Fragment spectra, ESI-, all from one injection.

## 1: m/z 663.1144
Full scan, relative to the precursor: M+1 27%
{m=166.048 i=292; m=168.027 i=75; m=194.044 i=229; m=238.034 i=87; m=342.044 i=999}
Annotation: Tentative composition C22H28N2NaO20-. This ion alone may not settle the call. (p = 0.75). Retention 519 s. Collision energy 57.
Peak formulas, by exact mass: 166.048 = C6H9NNaO3- | 168.027 = C5H7NNaO4- | 194.044 = C7H9NNaO4- | 238.034 = C8H9NNaO6- | 342.044 = C11H13NNaO10-

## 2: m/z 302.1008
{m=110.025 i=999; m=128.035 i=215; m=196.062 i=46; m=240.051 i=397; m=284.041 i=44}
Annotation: Ion formula C9H21NO8P-; adduct and structure open. Likely class: Organic phosphoric acids and derivatives. A better scan would help confirm this. (p = 0.98) The spectrum may be mixed. Retention 520 s. Collision energy 57.
Peak formulas, by exact mass: 110.025 = C5H4NO2- | 128.035 = C5H6NO3- | 196.062 = C9H10NO4-
Possible structures (probability): Glycero-3-phosphocholine, C[N+](C)(C)CCOP(=O)([O-])OCC(O)CO as [M+HCOO]- (0.25) | CN(C)CCOP(=O)(O)OCC(O)CO as [M+CH3COO]- (0.08) | beta-glycerylphosphocholine, C[N+](C)(C)CCOP(=O)([O-])OC(CO)CO as [M+HCOO]- (0.04) | none of these (0.63)

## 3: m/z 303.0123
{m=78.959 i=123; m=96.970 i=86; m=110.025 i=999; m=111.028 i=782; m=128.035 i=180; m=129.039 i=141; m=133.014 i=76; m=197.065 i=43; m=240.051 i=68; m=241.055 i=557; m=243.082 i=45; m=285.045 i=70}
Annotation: Tentative composition C7H12O11P-. Some main peaks are unassigned, so the spectrum may be mixed. The spectrum may be mixed. Retention 520 s. Collision energy 57.

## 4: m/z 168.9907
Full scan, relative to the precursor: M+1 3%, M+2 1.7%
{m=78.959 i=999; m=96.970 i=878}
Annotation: [M-H]- of C3H7O6P; best candidate, uncertain: Glyceraldehyde 3-phosphate, O=CC(O)COP(=O)(O)O. (p = 0.61). Retention 521 s. Collision energy 57.
Peak formulas, by exact mass: 78.959 = O3P- loss of C3H6O3 | 96.970 = H2O4P- loss of C3H4O2
Possible structures for C3H7O6P [M-H]- (probability): Glyceraldehyde 3-phosphate, O=CC(O)COP(=O)(O)O (0.61) | none of these (0.39)

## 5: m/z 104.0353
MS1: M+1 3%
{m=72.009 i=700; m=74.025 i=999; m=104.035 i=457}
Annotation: Likely SERINE, NC(CO)C(=O)O (C3H7NO3, [M-H]-). Likely class: Carboxylic acids and derivatives. (p = 0.89). Retention 522 s. Collision energy 57.
Peak formulas, by exact mass: 72.009 = C2H2NO2- loss of CH4O | 74.025 = C2H4NO2- glycinate | 104.035 = C3H6NO3- precursor
Possible structures for C3H7NO3 [M-H]- (probability): SERINE, NC(CO)C(=O)O (0.89) | none of these (0.11)

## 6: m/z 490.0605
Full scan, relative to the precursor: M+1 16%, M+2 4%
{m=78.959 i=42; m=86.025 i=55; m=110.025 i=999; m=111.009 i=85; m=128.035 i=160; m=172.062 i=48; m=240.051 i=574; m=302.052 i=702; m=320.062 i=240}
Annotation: No confident formula. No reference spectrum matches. Retention 522 s. Collision energy 57.

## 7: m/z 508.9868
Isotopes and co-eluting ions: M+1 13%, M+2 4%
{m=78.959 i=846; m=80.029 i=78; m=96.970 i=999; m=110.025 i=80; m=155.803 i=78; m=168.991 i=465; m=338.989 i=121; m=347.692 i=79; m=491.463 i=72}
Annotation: Likely inorganic or metal-containing ion. (p = 0.80). Retention 523 s. Collision energy 57.

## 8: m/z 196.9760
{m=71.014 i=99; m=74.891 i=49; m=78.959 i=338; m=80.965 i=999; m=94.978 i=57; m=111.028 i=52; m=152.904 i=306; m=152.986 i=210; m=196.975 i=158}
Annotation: [M-H]- of C4H6O7S; best candidate, uncertain: Sulfosuccinic acid, O=C(O)CC(C(=O)O)S(=O)(=O)O. (p = 0.52). Retention 523 s. Collision energy 57.
Peak formulas, by exact mass: 71.014 = C3H3O2- | 80.965 = HO3S- | 152.986 = C3H5O5S- loss of CO2 | 196.975 = C4H5O7S- precursor
Possible structures for C4H6O7S [M-H]- (probability): Sulfosuccinic acid, O=C(O)CC(C(=O)O)S(=O)(=O)O (0.52) | 2-(sulfomethyl)propanedioic acid, O=C(O)C(CS(=O)(=O)O)C(=O)O (0.07) | none of these (0.41)

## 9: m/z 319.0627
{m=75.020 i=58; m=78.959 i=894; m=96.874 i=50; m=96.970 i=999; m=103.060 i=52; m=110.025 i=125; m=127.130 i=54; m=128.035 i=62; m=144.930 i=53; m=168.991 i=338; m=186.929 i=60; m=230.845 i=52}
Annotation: No confident formula. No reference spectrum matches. Retention 525 s. Collision energy 57.

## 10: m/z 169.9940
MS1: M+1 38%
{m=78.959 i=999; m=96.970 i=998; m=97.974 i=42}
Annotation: [M-H]- of C3H7O6P; best candidate, uncertain: Glyceraldehyde 3-phosphate, O=CC(O)COP(=O)(O)O. What was isolated is the M+1 isotope of that ion. (p = 0.57). Retention 526 s. Collision energy 57.

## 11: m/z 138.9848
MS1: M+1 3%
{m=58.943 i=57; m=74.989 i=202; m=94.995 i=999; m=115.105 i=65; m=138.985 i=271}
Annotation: Tentative composition C3HF2O4-. (p = 0.64). Retention 526 s. Collision energy 57.
Peak formulas, by exact mass: 74.989 = C2FO2- loss of CHFO2 | 94.995 = C2HF2O2- loss of CO2 | 138.985 = C3HF2O4- precursor
Possible structures for C3H2F2O4 [M-H]- (probability): 2,2-difluoropropanedioic acid, O=C(O)C(F)(F)C(=O)O (0.33) | none of these (0.67)

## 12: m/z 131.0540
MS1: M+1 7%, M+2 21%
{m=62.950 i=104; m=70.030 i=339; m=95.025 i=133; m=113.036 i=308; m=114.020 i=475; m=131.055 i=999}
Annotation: No confident formula. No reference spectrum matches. Retention 526 s. Collision energy 57.

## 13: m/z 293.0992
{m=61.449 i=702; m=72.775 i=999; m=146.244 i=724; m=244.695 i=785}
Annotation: Tentative composition C10H17N2O8-. This ion alone may not settle the call. Some main peaks are unassigned, so the spectrum may be mixed. Retention 527 s. Collision energy 57.

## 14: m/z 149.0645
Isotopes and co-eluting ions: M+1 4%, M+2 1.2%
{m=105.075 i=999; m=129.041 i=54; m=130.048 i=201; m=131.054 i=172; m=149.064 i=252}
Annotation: Losses from the precursor: H2O to 131.054, CO2 to 105.075. Tentative formulas, best first: C6H13O2S- (score 0.24, explains 42%). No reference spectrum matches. Retention 528 s. Collision energy 57.

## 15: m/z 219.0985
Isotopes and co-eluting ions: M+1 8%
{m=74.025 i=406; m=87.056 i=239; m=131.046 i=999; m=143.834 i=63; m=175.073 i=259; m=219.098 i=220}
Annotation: [M-H]- of C8H16N2O5; a weak lead is threonyl-threonine, CC(O)C(N)C(=O)NC(C(=O)O)C(C)O or something close to it. Likely class: Carboxylic acids and derivatives. (p = 0.70). Retention 528 s. Collision energy 57.
Peak formulas, by exact mass: 74.025 = C2H4NO2- | 87.056 = C3H7N2O- | 131.046 = C4H7N2O3- loss of C4H8O2 | 175.073 = C6H11N2O4- loss of C2H4O | 219.098 = C8H15N2O5- precursor
Possible structures for C8H16N2O5 [M-H]- (probability): threonyl-threonine, CC(O)C(N)C(=O)NC(C(=O)O)C(C)O (0.70) | none of these (0.30)

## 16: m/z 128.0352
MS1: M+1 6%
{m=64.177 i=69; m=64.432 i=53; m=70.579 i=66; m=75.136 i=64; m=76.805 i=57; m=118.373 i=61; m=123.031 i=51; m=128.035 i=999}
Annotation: Ion formula C5H6NO3-; adduct and structure open. This ion alone may not settle the call. Retention 529 s. Collision energy 57.

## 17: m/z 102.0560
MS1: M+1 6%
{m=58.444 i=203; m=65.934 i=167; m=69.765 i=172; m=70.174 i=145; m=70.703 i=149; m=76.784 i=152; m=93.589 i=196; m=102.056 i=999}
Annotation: Ion formula C4H8NO2-; adduct and structure open. Possibly formed in the source. Some main peaks are unassigned, so the spectrum may be mixed. Retention 530 s. Collision energy 57.

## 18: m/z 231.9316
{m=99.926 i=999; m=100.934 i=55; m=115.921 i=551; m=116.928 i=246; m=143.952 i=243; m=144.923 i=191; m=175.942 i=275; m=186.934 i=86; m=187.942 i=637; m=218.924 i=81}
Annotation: Likely inorganic or metal-containing ion. (p = 0.80). Retention 531 s. Collision energy 57.

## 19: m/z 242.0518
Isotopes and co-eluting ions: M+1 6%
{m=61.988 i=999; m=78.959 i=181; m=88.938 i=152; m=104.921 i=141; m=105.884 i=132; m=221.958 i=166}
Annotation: Losses from the precursor: C6H12O6 to 61.988. Tentative formulas, best first: C6H12NO9- (score 0.48, explains 34%). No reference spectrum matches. Retention 531 s. Collision energy 57.

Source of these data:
Organism or sample type: Homo sapiens
MS platform: Thermo Q Exactive HF hybrid Orbitrap
Treatment: mock infection (DMEM only)
Strain: A549
Material: A549 cells
Time: 4 days
Sample: genotype: Human
Data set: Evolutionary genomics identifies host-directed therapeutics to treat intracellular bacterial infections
